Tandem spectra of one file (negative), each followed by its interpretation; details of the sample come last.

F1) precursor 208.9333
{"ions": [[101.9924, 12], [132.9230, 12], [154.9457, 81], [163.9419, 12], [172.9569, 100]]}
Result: Reads as inorganic or metal-containing ion. Retention time: 55 s. Collision energy 30.

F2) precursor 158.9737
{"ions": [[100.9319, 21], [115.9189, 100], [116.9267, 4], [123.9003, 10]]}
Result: Reads as inorganic or metal-containing ion. Retention time: 55 s. Collision energy 30.

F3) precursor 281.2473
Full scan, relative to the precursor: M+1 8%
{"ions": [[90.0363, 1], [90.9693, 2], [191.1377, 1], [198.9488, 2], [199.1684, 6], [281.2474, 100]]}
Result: The ion is C18H33O2-. A better scan would help confirm this. Retention time: 55 s. Collision energy 30.

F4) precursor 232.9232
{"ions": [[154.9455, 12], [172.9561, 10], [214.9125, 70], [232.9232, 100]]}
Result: Reads as inorganic or metal-containing ion. Retention time: 56 s. Collision energy 30.

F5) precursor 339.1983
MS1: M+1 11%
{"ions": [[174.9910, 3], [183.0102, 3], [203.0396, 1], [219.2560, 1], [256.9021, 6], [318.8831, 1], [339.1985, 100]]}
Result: Best ion formula, uncertain: C19H31O3S-. A better scan would help confirm this. Retention time: 57 s. Collision energy 30.

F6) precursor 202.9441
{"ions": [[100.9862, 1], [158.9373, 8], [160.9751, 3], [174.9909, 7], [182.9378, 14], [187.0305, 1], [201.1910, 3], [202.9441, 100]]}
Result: Reads as inorganic or metal-containing ion. Retention time: 57 s. Collision energy 30.

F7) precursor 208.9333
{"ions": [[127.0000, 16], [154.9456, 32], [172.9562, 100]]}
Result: Ion C7H4Cl3O-, likely [M-H]- of C7H5Cl3O; structure open. A better scan would help confirm this. Retention time: 57 s. Collision energy 30.
Peaks: m/z 172.9562 C7H3Cl2O- (loss of HCl)

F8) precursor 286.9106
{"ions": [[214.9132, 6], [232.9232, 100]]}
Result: Reads as metal adduct ion. Retention time: 57 s. Collision energy 30.

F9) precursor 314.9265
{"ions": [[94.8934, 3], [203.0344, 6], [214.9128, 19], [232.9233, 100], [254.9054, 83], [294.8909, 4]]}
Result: Reads as inorganic or metal-containing ion. Retention time: 58 s. Collision energy 30.

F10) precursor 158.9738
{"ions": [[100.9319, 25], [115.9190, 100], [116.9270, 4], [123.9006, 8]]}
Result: Reads as inorganic or metal-containing ion. Retention time: 58 s. Collision energy 30.

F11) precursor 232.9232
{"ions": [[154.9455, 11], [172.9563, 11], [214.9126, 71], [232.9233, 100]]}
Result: Reads as inorganic or metal-containing ion. Retention time: 58 s. Collision energy 30.

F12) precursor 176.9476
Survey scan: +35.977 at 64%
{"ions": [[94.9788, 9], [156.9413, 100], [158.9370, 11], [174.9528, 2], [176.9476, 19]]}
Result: Losses from the precursor: H2O to 158.9370, HF to 156.9413. No formula scored well. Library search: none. Retention time: 58 s. Collision energy 30.

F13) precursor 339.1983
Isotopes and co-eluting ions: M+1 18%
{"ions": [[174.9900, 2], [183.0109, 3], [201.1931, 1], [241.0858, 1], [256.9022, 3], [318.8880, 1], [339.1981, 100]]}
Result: Best ion formula, uncertain: C19H31O3S-. A better scan would help confirm this. Retention time: 59 s. Collision energy 30.

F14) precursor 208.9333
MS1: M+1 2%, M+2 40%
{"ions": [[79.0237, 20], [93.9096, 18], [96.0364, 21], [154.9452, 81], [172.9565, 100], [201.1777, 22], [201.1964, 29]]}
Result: The ion is C7H4Cl3O-. A better scan would help confirm this. Retention time: 60 s. Collision energy 30.
Peaks: m/z 172.9565 C7H3Cl2O- (loss of HCl)

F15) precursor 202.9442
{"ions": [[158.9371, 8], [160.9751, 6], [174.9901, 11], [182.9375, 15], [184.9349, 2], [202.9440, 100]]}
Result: Reads as inorganic or metal-containing ion. Retention time: 60 s. Collision energy 30.

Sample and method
Source: Homo sapiens
Instrument: Thermo Q Exactive Plus Orbitrap
Time: time point 18
Method: CSH, negative mode
Material: jejunum lumen supernatant
Sample: factor: Time point 18
Project: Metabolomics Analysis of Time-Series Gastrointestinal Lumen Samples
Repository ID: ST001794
